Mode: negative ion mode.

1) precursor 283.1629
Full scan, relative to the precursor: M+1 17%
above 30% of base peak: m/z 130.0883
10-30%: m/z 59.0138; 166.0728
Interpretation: Likely formula C14H24N2O4 ([M-H]-, ion C14H23N2O4-). This scan alone may not settle the call. RT 260 s. Collision energy 30.

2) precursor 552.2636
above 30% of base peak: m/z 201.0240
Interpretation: Likely formula C25H39N5O9 ([M-H]-, ion C25H38N5O9-). This scan alone may not settle the call. RT 262 s. Collision energy 30.

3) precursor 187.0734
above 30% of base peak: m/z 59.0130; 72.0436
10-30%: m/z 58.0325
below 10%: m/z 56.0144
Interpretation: Losses from the precursor: C5H7NO3 to 58.0325. Likely formula C7H12N2O4 ([M-H]-, ion C7H11N2O4-). This scan alone may not settle the call. RT 263 s. Collision energy 30.
Structure candidates for C7H12N2O4 [M-H]-, most likely first: Aceglutamide, CC(=O)NC(CCC(N)=O)C(=O)O, p=0.38; N-hydroxy-3-(6-oxooxazinan-3-yl)propanamide, O=C(CCC1CCC(=O)ON1)NO, p=0.10; 1-(3-acetyl-4,5-dihydroxyimidazolidin-1-yl)ethanone, CC(=O)N1CN(C(C)=O)C(O)C1O, p=0.04; none of these, p=0.48

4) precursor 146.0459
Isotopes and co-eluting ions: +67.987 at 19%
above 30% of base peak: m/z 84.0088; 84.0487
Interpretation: Likely formula C5H9NO4 ([M-H]-, ion C5H8NO4-). Likely class: Carboxylic acids and derivatives. This scan alone may not settle the call. RT 263 s. Collision energy 30.
Structure candidates for C5H9NO4 [M-H]-, most likely first: N-acetylserine, CC(=O)NC(CO)C(=O)O, p=0.47; 2-formamido-3-hydroxybutanoic acid, CC(O)C(NC=O)C(=O)O, p=0.08; O=C(O)C1NCC(O)C1O, p=0.04; none of these, p=0.41

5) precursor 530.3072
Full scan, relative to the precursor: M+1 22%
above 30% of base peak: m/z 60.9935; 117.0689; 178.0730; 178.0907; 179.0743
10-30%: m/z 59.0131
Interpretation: By mass alone: 59.0131 C2H3O2-. Formula candidates: C23H49NO10P- (100% of fragment height). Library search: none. RT 263 s. Collision energy 30.

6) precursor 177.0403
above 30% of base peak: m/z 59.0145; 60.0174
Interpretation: Ion formula probably C6H9O6-. The spectrum may be mixed. RT 264 s. Collision energy 30.

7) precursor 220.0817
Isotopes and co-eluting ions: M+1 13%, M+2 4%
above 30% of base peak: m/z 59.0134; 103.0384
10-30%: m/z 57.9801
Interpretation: Likely formula C8H15NO6 ([M-H]-, ion C8H14NO6-). RT 264 s. Collision energy 30.
Structure candidates for C8H15NO6 [M-H]-, most likely first: N-Acetyl-D-Mannosamine, CC(=O)NC(C=O)C(O)C(O)C(O)CO, p=0.30; none of these, p=0.70

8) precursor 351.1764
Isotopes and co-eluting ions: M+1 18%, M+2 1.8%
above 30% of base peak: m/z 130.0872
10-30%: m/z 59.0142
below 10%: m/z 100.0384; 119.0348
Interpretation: Ion formula probably C14H27N2O8-. RT 265 s. Collision energy 30.

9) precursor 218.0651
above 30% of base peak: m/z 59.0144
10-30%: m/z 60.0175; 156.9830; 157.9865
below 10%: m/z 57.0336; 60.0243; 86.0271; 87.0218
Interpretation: By mass alone: 59.0144 C2H3O2-. Formula candidates: C8H12NO6- (49% of fragment height). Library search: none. The spectrum may be mixed. RT 265 s. Collision energy 30.

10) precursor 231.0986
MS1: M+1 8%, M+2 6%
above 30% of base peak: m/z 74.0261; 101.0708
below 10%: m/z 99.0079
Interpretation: Ion formula probably C9H15N2O5-. RT 265 s. Collision energy 30.

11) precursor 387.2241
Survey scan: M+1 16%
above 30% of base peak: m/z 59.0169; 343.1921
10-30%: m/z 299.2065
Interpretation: Ion formula C17H31N4O6-; adduct and structure open. This scan alone may not settle the call. Some main peaks are unassigned, so the spectrum may be mixed. RT 265 s. Collision energy 30.

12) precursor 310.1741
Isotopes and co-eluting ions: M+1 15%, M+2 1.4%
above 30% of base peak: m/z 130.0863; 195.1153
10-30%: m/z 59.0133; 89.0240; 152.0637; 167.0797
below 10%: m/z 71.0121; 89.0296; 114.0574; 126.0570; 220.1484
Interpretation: Likely Val-pro-pro, CC(C)C(N)C(=O)N1CCCC1C(=O)N1CCCC1C(=O)O or a close isomer (C15H25N3O4, [M-H]-). RT 266 s. Collision energy 30.
Structure candidates for C15H25N3O4 [M-H]-, most likely first: Pro-Val-Pro, CC(C)C(NC(=O)C1CCCN1)C(=O)N1CCCC1C(=O)O, p=0.30; Val-pro-pro, CC(C)C(N)C(=O)N1CCCC1C(=O)N1CCCC1C(=O)O, p=0.23; none of these, p=0.47

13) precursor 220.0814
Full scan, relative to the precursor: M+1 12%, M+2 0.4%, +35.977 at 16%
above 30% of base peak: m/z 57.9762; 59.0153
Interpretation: Likely formula C8H15NO6 ([M-H]-, ion C8H14NO6-). This scan alone may not settle the call. RT 266 s. Collision energy 30.
Structure candidates for C8H15NO6 [M-H]-, most likely first: N-Acetyl-D-Mannosamine, CC(=O)NC(C=O)C(O)C(O)C(O)CO, p=0.25; none of these, p=0.75

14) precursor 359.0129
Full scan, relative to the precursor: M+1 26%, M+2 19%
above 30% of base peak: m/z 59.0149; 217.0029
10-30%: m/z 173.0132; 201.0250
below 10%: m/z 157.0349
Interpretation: By mass alone: 59.0149 C2H3O2-. Formula candidates: C10H15O10S2- (97% of fragment height). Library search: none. RT 267 s. Collision energy 30.

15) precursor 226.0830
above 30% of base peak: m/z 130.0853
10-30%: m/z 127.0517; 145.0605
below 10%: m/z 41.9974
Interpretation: Formula candidates: C9H12N3O4- (88% of fragment height). The first would be C9H13N3O4 as [M-H]-. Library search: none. RT 267 s. Collision energy 30.

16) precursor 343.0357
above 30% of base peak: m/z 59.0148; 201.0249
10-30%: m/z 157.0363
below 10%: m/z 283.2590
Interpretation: By mass alone: 59.0148 C2H3O2-. Formula candidates: C11H11N4O7S- (91% of fragment height). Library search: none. RT 267 s. Collision energy 30.

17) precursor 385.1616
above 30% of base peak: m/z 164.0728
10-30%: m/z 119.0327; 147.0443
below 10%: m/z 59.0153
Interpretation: Ion formula probably C17H25N2O8-. RT 267 s. Collision energy 30.

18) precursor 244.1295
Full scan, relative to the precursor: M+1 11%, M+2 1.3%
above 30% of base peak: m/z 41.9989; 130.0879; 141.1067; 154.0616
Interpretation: Ion formula probably C10H18N3O4-. Likely class: Carboxylic acids and derivatives. RT 268 s. Collision energy 30.

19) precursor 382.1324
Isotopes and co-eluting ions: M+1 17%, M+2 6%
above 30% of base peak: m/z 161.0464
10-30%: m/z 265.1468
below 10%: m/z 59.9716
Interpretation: Ion formula probably C14H24NO11-. RT 268 s. Collision energy 30.
Structure candidates for C14H25NO11 [M-H]-, most likely first: Glycan Lacto-N-biose, CC(=O)NC1C(O)OC(CO)C(O)C1OC1OC(CO)C(O)C(O)C1O, p=0.13; Gal.beta.1-4GlcNAc, CC(=O)NC1C(O)OC(CO)C(OC2OC(CO)C(O)C(O)C2O)C1O, p=0.04; none of these, p=0.83

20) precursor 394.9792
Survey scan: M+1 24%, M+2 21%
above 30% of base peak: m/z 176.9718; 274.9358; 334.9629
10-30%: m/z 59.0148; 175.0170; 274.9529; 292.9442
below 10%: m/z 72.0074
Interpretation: Likely inorganic or metal-containing ion. RT 268 s. Collision energy 30.

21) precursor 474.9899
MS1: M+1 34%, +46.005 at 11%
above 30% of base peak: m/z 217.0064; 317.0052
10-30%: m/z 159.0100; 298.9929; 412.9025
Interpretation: Likely inorganic or metal-containing ion. This scan alone may not settle the call. RT 268 s. Collision energy 30.

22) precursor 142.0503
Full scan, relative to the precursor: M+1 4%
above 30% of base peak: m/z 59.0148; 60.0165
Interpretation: Likely formula C6H9NO3 ([M-H]-, ion C6H8NO3-). RT 268 s. Collision energy 30.

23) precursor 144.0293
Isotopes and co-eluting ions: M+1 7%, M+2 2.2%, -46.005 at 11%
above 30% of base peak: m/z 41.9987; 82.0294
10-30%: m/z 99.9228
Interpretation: Ion formula probably C5H6NO4-. RT 268 s. Collision energy 30.

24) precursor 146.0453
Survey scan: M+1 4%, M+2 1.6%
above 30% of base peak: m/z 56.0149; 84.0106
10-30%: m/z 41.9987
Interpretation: Likely formula C5H9NO4 ([M-H]-, ion C5H8NO4-). RT 268 s. Collision energy 30.
Structure candidates for C5H9NO4 [M-H]-, most likely first: methyl 2-formamido-3-hydroxypropanoate, COC(=O)C(CO)NC=O, p=0.14; 2-formamido-3-hydroxybutanoic acid, CC(O)C(NC=O)C(=O)O, p=0.07; none of these, p=0.79

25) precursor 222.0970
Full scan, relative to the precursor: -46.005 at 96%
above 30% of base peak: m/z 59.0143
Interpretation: Ion formula C8H16NO6-; adduct and structure open. This scan alone may not settle the call. RT 269 s. Collision energy 30.

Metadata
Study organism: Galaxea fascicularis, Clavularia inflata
Mass spectrometer: ABI Sciex 6600 TripleTOF
Sample metadata: method: HILIC, negative mode; material: whole coral holobiont; treatment: heat stress (33 °C); time: 72 h; chromatography: HILIC; ACQUITY UPLC BEH Amide (100 x 2.1mm,1.7um)
Title: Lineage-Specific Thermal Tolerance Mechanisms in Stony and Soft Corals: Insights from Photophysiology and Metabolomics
